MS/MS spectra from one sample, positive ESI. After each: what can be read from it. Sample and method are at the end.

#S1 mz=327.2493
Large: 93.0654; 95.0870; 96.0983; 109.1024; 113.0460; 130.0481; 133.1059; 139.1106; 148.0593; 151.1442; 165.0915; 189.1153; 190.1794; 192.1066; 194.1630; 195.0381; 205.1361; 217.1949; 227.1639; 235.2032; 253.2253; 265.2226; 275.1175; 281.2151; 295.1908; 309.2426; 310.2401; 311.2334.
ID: Tentative composition C19H35O4+. This scan alone may not settle the call. Some main peaks are unassigned, so the spectrum may be mixed. Retention time: 314 s.

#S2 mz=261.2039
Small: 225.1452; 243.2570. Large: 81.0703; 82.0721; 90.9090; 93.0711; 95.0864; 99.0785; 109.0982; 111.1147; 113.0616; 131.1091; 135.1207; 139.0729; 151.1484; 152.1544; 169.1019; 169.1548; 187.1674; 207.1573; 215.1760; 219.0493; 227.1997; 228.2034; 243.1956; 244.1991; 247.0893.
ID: A weak lead: MG 11:0, C14H28O4, [M+H]+. Retention time: 315 s.
Peaks: 243.1956 C14H27O3+ loss of H2O; 207.1573 C10H23O4+ loss of C4H6; 187.1674 C11H23O2+ loss of C3H6O2; 151.1484 C11H19+; 113.0616 C6H9O2+; 95.0864 C7H11+; 93.0711 C7H9+; 81.0703 C6H9+

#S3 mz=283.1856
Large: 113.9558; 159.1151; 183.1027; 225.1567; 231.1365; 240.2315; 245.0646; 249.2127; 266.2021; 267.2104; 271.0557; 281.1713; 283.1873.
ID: Tentative composition C14H28NaO4+. This ion alone may not settle the call. Retention time: 319 s.

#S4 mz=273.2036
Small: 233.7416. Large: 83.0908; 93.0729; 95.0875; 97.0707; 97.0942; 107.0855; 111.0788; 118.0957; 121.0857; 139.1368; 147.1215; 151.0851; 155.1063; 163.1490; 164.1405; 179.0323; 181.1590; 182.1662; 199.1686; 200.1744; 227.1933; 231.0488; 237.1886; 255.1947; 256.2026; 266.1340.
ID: Likely formula C15H28O4 ([M+H]+, ion C15H29O4+). Retention time: 321 s.
Peaks: 255.1947 C15H27O3+ loss of H2O; 199.1686 C12H23O2+ loss of C3H6O2; 181.1590 C12H21O+ loss of C3H8O3; 163.1490 C12H19+; 155.1063 C9H15O2+; 121.0857 C5H13O3+; 111.0788 C7H11O+; 107.0855 C8H11+; 95.0875 C7H11+

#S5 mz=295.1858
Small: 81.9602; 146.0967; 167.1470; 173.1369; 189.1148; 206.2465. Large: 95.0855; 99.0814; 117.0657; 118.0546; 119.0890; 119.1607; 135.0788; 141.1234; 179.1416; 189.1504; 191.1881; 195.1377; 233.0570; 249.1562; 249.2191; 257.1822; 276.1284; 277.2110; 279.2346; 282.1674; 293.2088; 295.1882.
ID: Ion formula C15H28NaO4+; adduct and structure open. This ion alone may not settle the call. Retention time: 321 s.

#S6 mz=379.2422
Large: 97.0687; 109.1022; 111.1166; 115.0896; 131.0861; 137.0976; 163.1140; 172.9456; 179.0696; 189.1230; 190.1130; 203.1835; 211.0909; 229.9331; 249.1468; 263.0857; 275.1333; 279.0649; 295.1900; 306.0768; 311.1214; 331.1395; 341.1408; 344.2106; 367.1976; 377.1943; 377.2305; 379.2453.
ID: Tentative composition C20H36NaO5+. This ion alone may not settle the call. Some main peaks are unassigned, so the spectrum may be mixed. Retention time: 329 s.

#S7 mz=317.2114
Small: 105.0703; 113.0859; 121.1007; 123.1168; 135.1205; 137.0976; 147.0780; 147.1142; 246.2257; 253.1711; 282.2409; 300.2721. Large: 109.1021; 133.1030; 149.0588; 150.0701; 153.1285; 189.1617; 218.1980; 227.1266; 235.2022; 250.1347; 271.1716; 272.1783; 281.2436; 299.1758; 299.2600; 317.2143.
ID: Tentative composition C20H29O3+. Retention time: 330 s.
Peaks: 317.2143 precursor; 271.1716 C18H23O2+ loss of C2H6O; 189.1617 C14H21+; 153.1285 C10H17O+; 149.0588 C9H9O2+; 137.0976 C9H13O+; 133.1030 C10H13+; 123.1168 C9H15+; 121.1007 C9H13+; 109.1021 C8H13+; 105.0703 C8H9+

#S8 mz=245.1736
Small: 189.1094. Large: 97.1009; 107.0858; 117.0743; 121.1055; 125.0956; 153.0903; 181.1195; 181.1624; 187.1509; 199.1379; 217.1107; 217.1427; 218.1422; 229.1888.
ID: Tentatively Diethyl azelate, CCOC(=O)CCCCCCCC(=O)OCC (C13H24O4, [M+H]+). Retention time: 338 s.

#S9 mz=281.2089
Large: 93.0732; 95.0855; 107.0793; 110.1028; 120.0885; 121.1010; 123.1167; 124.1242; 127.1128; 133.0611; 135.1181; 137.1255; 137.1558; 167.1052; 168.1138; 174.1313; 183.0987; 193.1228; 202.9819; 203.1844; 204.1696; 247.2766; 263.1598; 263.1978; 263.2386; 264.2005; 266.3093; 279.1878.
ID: Mass differences fit H2O to 263.1978. By mass alone: 135.1181 C10H15+. No formula scored well. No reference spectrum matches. Retention time: 339 s.

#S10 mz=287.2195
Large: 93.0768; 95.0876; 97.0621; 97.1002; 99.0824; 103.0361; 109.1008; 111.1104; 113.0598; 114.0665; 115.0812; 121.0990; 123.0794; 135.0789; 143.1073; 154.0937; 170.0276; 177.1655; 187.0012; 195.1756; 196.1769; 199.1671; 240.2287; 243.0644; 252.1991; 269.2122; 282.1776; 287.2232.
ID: Tentative formulas, best first: C16H31O4+ 0.83. If right, neutral C16H30O4, [M+H]+. Assuming C16H31O4+: fragment formulas: 269.2122 C16H29O3+, 199.1671 C12H23O2+, 195.1756 C13H23O+, 177.1655 C13H21+, 143.1073 C8H15O2+, 135.0789 C9H11O+, 123.0794 C8H11O+, 113.0598 C6H9O2+, 109.1008 C8H13+, 99.0824 C6H11O+, 97.1002 C7H13+. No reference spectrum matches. Retention time: 340 s.

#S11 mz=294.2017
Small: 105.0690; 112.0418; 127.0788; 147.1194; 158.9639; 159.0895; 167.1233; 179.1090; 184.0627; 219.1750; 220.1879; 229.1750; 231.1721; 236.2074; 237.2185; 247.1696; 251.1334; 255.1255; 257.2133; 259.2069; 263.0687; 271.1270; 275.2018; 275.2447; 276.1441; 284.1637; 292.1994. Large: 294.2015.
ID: Tentative composition C15H29NNaO3+. This ion alone may not settle the call. Retention time: 345 s.

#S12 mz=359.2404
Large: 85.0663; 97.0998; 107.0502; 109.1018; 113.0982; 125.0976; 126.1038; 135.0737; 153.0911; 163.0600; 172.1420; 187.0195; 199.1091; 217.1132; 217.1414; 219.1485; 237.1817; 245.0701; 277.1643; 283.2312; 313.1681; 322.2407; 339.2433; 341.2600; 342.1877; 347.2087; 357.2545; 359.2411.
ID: By mass alone: 109.1018 C8H13+, 97.0998 C7H13+. No formula scored well. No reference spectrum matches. Retention time: 345 s.

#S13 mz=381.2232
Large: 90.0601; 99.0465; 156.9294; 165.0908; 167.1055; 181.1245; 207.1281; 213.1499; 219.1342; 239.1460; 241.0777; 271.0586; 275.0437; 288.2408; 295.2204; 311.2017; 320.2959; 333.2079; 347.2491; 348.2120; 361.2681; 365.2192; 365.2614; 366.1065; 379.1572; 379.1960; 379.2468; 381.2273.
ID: Mass differences fit C3H2O3 to 295.2204. No formula scored well. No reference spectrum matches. Retention time: 346 s.

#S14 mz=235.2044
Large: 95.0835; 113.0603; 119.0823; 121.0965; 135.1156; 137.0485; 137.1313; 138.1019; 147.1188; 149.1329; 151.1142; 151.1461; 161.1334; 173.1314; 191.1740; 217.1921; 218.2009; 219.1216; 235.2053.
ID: Tentative composition C16H27O+. This scan alone may not settle the call. Retention time: 347 s.

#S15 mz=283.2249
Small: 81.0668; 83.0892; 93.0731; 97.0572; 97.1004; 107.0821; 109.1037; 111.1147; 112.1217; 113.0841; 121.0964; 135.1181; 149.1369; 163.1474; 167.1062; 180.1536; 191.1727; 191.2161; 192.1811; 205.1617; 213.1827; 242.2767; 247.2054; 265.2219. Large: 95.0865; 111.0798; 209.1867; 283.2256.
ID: Tentative composition C17H31O3+. Retention time: 359 s.

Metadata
Source: Homo sapiens
Instrument: maXis
Sample: clinical group: healthy; method: reverse phase C18, positive ESI, Maxis Impact II; time: Week 3; material: skin swab, upper back
Project: Lululemon clothes study
